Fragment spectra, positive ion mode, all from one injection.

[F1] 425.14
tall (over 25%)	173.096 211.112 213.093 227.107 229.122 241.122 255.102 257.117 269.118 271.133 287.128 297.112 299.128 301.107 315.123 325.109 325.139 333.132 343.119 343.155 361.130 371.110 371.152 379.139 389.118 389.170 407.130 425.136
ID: Probably not a sample metabolite as such: calcium adduct ion, CaC15H31NO8S+. A better scan would help confirm this. Estimated probability 0.69. Observed at 243 s.

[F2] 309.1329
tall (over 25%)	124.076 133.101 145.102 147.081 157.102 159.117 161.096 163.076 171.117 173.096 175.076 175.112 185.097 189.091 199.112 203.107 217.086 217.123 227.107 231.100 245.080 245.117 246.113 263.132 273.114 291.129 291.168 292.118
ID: Small ions: 171.117 C13H15+, 159.117 C12H15+, 133.101 C10H13+, 124.076 C7H10NO+. Observed at 242 s.

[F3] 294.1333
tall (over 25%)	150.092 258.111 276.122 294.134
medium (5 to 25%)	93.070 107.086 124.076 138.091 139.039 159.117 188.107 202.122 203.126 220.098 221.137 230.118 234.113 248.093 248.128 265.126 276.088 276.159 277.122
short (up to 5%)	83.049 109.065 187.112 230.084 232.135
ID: Small ions: 159.117 C12H15+, 150.092 C9H12NO+, 139.039 C7H7O3+, 138.091 C8H12NO+, 124.076 C7H10NO+, 107.086 C8H11+, 93.070 C7H9+. Observed at 251 s.

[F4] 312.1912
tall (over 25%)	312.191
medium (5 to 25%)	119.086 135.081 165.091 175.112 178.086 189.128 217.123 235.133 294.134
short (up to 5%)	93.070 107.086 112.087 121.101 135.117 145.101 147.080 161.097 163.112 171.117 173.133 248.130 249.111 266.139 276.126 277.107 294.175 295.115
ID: Small ions: 163.112 C11H15O+, 147.080 C10H11O+, 135.117 C10H15+, 135.081 C9H11O+, 121.101 C9H13+, 119.086 C9H11+, 112.087 C5H10N3+, 107.086 C8H11+, 93.070 C7H9+. Observed at 257 s.

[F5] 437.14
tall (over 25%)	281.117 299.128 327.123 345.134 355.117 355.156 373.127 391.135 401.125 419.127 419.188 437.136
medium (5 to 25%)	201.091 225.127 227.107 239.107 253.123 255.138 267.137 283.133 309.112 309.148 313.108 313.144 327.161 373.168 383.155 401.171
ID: Likely metal adduct ion. Estimated probability 0.80. Observed at 244 s.

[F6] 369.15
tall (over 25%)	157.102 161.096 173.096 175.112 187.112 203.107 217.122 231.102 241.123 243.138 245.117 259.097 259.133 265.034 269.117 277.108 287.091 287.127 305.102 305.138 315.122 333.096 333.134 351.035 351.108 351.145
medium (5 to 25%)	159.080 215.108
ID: Probably not a sample metabolite as such: calcium adduct ion, CaC13H31NO6S+. Estimated probability 0.67. Observed at 256 s.

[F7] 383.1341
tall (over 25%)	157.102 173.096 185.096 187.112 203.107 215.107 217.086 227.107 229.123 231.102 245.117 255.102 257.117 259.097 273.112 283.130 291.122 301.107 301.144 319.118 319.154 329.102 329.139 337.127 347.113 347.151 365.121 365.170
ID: Unknown. Observed at 240 s.

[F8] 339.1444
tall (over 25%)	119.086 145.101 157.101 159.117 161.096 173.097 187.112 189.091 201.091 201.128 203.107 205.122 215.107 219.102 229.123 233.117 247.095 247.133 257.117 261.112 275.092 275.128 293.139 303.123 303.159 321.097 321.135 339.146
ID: Small ions: 159.117 C12H15+, 119.086 C9H11+. Observed at 260 s.

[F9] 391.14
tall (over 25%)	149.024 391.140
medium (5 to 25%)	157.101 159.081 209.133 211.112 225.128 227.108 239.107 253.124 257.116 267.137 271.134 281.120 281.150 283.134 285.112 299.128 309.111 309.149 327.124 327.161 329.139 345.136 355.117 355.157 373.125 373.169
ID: Not annotated. Observed at 255 s.

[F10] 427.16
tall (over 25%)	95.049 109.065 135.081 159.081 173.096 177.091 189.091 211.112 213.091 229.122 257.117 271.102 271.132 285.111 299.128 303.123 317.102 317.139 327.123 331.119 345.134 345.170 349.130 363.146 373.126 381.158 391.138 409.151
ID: Small ions: 173.096 C12H13O+, 135.081 C9H11O+, 109.065 C7H9O+, 95.049 C6H7O+. Observed at 256 s.

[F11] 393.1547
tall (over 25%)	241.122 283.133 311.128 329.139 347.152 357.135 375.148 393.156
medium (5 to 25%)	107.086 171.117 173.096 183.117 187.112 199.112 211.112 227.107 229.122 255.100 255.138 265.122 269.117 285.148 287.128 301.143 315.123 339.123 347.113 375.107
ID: Small ions: 171.117 C13H15+, 107.086 C8H11+. Observed at 257 s.

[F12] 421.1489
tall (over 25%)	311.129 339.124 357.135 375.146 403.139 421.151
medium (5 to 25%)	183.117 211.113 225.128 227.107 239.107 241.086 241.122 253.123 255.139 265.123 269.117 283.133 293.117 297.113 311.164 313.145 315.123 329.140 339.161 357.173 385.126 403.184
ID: Unknown. Observed at 253 s.

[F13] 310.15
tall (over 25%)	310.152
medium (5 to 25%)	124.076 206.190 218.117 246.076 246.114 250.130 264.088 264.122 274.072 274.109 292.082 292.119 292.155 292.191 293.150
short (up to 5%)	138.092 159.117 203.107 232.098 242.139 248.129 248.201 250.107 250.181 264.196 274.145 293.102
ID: Unknown. Observed at 237 s.

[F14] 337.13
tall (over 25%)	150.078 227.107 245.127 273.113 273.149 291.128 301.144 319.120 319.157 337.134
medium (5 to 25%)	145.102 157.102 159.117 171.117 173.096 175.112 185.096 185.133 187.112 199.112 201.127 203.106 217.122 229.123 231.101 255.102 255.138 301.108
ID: Probably not a sample metabolite as such: calcium adduct ion, CaC14H26O5Na+. Estimated probability 0.58. Observed at 255 s.

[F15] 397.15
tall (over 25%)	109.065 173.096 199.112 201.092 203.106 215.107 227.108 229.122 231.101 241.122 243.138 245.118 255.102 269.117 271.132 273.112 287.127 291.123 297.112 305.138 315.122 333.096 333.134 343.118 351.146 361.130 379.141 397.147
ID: Small ions: 109.065 C7H9O+. Observed at 239 s.

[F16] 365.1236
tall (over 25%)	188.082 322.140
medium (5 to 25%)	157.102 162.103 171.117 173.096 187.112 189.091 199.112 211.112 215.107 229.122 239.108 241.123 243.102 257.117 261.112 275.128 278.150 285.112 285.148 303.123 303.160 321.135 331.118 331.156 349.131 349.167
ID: Small ions: 171.117 C13H15+, 162.103 C9H12N3+. Observed at 255 s.

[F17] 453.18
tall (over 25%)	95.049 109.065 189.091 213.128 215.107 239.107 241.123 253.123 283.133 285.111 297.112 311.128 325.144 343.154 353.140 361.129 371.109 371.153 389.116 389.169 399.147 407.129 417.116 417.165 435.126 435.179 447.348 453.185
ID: Probably not a sample metabolite as such: calcium adduct ion, CaC18H36NO7Cl+. Estimated probability 0.56. Observed at 247 s.

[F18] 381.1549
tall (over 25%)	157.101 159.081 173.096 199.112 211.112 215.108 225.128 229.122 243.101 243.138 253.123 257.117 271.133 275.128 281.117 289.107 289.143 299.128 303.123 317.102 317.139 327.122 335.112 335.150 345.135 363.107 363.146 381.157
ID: No confident match or formula. Observed at 257 s.

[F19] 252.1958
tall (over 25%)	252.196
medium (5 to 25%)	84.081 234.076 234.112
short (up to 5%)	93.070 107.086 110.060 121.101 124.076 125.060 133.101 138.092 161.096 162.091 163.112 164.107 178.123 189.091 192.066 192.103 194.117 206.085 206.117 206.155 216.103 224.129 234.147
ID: Small ions: 164.107 C10H14NO+, 163.112 C11H15O+, 138.092 C8H12NO+, 133.101 C10H13+, 125.060 C7H9O2+, 124.076 C7H10NO+, 121.101 C9H13+, 110.060 C6H8NO+, 107.086 C8H11+, 84.081 C5H10N+. Commonly read as 84.081 (lysine or pipecolate immonium), though other structures fit. Observed at 259 s.

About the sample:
Source given for the study: environmental samples
Mass spectrometer: Q Exactive
Run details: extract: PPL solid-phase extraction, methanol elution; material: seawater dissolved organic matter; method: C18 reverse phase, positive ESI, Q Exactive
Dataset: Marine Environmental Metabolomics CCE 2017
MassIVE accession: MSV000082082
